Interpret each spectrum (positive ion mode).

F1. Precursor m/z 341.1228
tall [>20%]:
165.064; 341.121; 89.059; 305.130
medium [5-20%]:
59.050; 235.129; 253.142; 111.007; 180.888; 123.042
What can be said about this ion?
Formula: undetermined. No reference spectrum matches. Retention 8.2 min.

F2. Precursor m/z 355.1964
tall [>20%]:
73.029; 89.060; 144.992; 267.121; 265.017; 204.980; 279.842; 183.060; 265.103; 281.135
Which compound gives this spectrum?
Best ion formula, uncertain: C15H31O9+. The call may need more than this one scan. Much of the strong signal is not assigned to this ion. Retention 8.7 min.

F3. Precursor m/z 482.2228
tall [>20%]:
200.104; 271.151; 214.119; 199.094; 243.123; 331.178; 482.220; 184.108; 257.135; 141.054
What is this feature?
Formula: undetermined. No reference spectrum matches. Retention 10.0 min.

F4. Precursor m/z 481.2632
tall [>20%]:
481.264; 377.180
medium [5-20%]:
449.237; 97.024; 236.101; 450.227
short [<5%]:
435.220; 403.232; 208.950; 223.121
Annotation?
Precursor loses CH4O to 449.237, C2H6O to 435.220. Formula: undetermined. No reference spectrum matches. Retention 9.3 min.

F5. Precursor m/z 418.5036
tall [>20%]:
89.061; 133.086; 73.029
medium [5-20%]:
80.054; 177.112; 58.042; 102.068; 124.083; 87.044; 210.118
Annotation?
Formula: undetermined. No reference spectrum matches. Retention 12.5 min.

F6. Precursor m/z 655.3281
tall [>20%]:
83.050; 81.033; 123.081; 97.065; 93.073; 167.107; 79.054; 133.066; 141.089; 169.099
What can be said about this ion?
Formula: undetermined. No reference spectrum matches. Retention 9.8 min.

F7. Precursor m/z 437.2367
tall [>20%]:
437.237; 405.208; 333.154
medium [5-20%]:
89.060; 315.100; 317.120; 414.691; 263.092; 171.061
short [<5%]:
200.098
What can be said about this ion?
Precursor loses CH4O to 405.208. Formula: undetermined. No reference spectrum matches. Retention 8.9 min.

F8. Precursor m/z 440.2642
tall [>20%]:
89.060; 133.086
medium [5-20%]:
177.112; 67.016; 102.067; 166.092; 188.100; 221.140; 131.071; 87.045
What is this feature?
Formula: undetermined. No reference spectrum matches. Retention 11.9 min.

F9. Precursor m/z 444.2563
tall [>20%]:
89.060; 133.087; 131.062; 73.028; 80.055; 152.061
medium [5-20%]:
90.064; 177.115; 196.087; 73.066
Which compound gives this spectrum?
Formula: undetermined. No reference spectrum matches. Retention 12.5 min.

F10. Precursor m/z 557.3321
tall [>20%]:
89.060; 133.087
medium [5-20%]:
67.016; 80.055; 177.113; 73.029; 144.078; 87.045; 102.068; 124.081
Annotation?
Formula: undetermined. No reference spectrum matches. Retention 12.4 min.

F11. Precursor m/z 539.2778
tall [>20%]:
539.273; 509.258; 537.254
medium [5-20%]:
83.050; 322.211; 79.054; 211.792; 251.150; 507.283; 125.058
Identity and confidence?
Formula: undetermined. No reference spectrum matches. Retention 10.2 min.

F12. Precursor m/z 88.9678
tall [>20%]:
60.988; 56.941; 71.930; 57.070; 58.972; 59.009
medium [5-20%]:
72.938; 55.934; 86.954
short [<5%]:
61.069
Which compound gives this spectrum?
Likely inorganic or metal-containing ion. Confidence 0.80. Retention 9.3 min.

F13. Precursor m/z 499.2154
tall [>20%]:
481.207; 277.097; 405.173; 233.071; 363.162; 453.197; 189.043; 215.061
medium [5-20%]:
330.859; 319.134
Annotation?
Precursor loses H2O to 481.207. Formula: undetermined. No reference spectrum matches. Retention 8.5 min.

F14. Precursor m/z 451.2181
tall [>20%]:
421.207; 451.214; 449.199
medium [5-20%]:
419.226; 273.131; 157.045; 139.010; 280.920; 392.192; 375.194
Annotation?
Precursor loses CH2O to 421.207. Candidate ion formulas, none certain: C25H31N4O2S+ (score 0.12, explains 87%). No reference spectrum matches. Retention 9.6 min.

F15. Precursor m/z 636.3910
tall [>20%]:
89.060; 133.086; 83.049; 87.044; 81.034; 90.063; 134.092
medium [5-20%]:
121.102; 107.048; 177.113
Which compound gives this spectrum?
[M+H]+ of C28H58O15, probably HO-PEG14-OH, OCCOCCOCCOCCOCCOCCOCCOCCOCCOCCOCCOCCOCCOCCO. The selected precursor is its M+1 isotope peak. Confidence 0.71. Retention 9.6 min.

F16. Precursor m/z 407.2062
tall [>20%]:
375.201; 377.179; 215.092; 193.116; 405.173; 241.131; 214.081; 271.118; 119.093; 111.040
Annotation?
Formula: undetermined. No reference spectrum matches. Retention 9.2 min.

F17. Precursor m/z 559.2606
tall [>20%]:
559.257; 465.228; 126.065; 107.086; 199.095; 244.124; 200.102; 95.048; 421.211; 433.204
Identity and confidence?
Formula: undetermined. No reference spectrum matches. Retention 8.5 min.

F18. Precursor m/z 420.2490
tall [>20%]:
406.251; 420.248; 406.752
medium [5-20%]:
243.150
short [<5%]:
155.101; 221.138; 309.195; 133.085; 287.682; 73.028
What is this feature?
Candidate ion formulas, none certain: C18H40NNaO6P+ (score 0.11, explains 61%). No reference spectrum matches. Retention 10.9 min.

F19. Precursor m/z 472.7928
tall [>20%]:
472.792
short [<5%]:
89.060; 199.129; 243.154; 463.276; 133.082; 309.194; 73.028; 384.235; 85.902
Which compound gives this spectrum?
Formula: undetermined. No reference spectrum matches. Retention 11.0 min.

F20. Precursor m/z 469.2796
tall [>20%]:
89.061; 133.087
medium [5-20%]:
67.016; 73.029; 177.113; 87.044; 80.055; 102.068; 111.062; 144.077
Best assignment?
Formula: undetermined. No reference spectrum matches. Retention 12.0 min.

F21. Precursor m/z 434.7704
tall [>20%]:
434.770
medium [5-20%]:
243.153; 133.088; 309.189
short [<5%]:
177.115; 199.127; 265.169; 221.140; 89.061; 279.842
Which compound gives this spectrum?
Formula: undetermined. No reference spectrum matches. Retention 12.5 min.

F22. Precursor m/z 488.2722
tall [>20%]:
73.029 [C3H5O2+]; 133.087 [C6H13O3+]; 89.060 [C4H9O2+]
medium [5-20%]:
205.107 [C9H17O5+]; 181.081; 283.170; 371.221
short [<5%]:
335.818; 98.031; 161.082 [C7H13O4+]
Best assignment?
Best ion formula, uncertain: C20H42NO12+. Confidence 0.59. Retention 9.4 min.
Possible structures for C20H38O12 [M+NH4]+ (probability): 0.12 O=COCCOCCOCCOCCOCCOCCOCCOCCOCCOC=O (in silico); 0.07 O=C(O)CCOCCOCCOCCOCCOCCOCCOCCOCCC(=O)O; 0.81 not listed

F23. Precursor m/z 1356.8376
tall [>20%]:
133.087 [C6H13O3+]; 89.060 [C4H9O2+]; 177.114 [C8H17O4+]; 1356.834 [precursor]; 87.045 [C4H7O2+]
medium [5-20%]:
219.122 [C10H19O5+]; 397.244 [C18H37O9+]; 221.140 [C10H21O5+]; 131.070 [C6H11O3+]; 1339.815 [C60H123O31+ loss of NH3]
Which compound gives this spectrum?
Best ion formula, uncertain: C60H126NO31+. Confidence 0.61. Retention 11.9 min.
Possible structures for C60H122O31 [M+NH4]+ (probability): 0.44 OCCOCCOCCOCCOCCOCCOCCOCCOCCOCCOCCOCCOCCOCCOCCOCCOCCOCCOCCOCCOCCOCCOCCOCCOCCOCCOCCOCCOCCOCCO; 0.56 not listed

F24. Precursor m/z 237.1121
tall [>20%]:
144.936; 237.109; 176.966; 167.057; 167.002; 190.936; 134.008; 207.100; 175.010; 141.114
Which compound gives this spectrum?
Precursor loses CH2O to 207.100. Formula: undetermined. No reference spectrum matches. Retention 9.3 min.

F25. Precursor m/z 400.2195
tall [>20%]:
73.028 [C3H5O2+]; 133.086 [C6H13O3+]; 89.060 [C4H9O2+]
medium [5-20%]:
177.113 [C8H17O4+]; 355.201 [C15H31O9+ loss of CH3NO]; 327.200 [C14H31O8+ loss of C2H3NO2]; 321.132; 253.103; 203.008; 151.097 [C6H15O4+]
Best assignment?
Best ion formula, uncertain: C16H34NO10+. Confidence 0.65. Retention 8.7 min.
Possible structures for C16H30O10 [M+NH4]+ (probability): 0.38 O=C(O)CCOCCOCCOCCOCCOCCOCCC(=O)O; 0.03 O=COCCOCCOCCOCCOCCOCCOCCOC=O (in silico); 0.59 not listed

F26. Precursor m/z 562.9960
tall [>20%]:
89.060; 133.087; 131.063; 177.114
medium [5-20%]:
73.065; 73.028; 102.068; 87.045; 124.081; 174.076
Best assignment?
Formula: undetermined. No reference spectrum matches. Retention 12.4 min.

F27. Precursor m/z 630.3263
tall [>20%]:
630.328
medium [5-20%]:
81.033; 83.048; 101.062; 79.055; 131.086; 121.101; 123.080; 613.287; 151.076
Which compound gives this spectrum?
Formula: undetermined. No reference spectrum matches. Retention 9.4 min.

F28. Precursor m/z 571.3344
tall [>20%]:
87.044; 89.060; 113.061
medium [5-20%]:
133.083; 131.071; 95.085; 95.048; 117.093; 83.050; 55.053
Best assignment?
Formula: undetermined. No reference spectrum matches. Retention 9.5 min.

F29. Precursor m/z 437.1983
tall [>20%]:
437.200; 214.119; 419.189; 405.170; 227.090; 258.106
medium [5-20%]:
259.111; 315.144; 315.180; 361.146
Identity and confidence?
Precursor loses H2O to 419.189, CH4O to 405.170. Formula: undetermined. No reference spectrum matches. Retention 8.6 min.

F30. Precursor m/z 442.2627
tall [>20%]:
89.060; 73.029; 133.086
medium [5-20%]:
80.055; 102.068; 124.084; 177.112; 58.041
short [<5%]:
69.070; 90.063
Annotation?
Formula: undetermined. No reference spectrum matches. Retention 11.1 min.

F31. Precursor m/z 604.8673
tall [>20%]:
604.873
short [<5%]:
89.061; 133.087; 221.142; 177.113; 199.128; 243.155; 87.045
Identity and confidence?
Formula: undetermined. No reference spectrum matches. Retention 11.6 min.

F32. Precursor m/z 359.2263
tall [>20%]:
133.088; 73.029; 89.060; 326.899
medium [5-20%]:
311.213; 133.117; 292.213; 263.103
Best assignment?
Formula: undetermined. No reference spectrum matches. Retention 11.3 min.

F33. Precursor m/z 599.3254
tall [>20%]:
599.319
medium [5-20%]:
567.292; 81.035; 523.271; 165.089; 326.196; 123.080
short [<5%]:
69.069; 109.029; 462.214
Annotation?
Formula: undetermined. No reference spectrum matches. Retention 8.9 min.

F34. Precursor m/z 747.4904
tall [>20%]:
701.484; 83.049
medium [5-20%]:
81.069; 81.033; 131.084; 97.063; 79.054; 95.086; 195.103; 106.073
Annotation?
Precursor loses CH2O2 to 701.484. Formula: undetermined. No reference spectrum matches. Retention 11.2 min.

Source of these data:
Species: Mus musculus
Instrument: 6545 Q-TOF LC/MS
Study design: Bronchoalveolar lavage fluid from mice with or without induced acute respiratory distress syndrome (ARDS) was profiled by untargeted metabolomics. ARDS mice were treated with engineered extracellular vesicles carrying IL10 or IL4, compared with LPS-only and sham groups and healthy controls.
Health: ARDS model
Latitude and longitude as deposited: 40.00 N, 83.02 W
Material: bronchoalveolar lavage fluid
Treatment: LPS ARDS plus IL10 engineered EVs
Extract: chloroform-methanol-water (1:3:1)
Study: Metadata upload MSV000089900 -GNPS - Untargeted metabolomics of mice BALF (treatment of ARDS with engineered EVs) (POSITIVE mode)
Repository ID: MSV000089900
